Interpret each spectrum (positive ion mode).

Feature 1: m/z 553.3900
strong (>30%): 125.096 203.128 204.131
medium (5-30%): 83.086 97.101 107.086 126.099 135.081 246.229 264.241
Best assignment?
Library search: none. Formula: undetermined. Low-mass fragments fit 135.081 C9H11O+, 125.096 C8H13O+, 107.086 C8H11+, 97.101 C7H13+, 83.086 C6H11+. Elutes at 723 s.

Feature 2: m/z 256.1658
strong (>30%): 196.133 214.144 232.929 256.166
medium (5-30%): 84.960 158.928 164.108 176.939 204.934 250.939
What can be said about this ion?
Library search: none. Formula: undetermined. Low-mass fragments fit 164.108 C10H14NO+. Elutes at 857 s.

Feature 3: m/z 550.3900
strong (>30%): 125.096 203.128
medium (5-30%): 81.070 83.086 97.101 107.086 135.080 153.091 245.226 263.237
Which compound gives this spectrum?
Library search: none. Tentative formulas, best first: C35H52NO4+ 0.83. Assuming C35H52NO4+: fragments: 263.237 C18H31O+, 245.226 C18H29+, 203.128 C10H19O4+, 153.091 C9H13O2+, 135.080 C9H11O+, 125.096 C8H13O+, 107.086 C8H11+, 97.101 C7H13+, 83.086 C6H11+, 81.070 C6H9+. Elutes at 720 s.

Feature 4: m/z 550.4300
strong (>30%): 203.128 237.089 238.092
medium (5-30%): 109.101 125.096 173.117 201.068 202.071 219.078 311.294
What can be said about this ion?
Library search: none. Formula: undetermined. Low-mass fragments fit 173.117 C9H17O3+, 125.096 C8H13O+, 109.101 C8H13+. Elutes at 725 s.

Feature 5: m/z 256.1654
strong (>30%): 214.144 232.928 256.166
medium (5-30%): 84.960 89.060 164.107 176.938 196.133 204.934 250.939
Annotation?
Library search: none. Formula: undetermined. Low-mass fragments fit 164.107 C10H14NO+, 89.060 C4H9O2+. Elutes at 809 s.

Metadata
Source given for the study: environmental samples
MS platform: Q Exactive
Material: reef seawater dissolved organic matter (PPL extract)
Extract: solid-phase extraction (PPL)
Setting: coral reef, Moorea
Study: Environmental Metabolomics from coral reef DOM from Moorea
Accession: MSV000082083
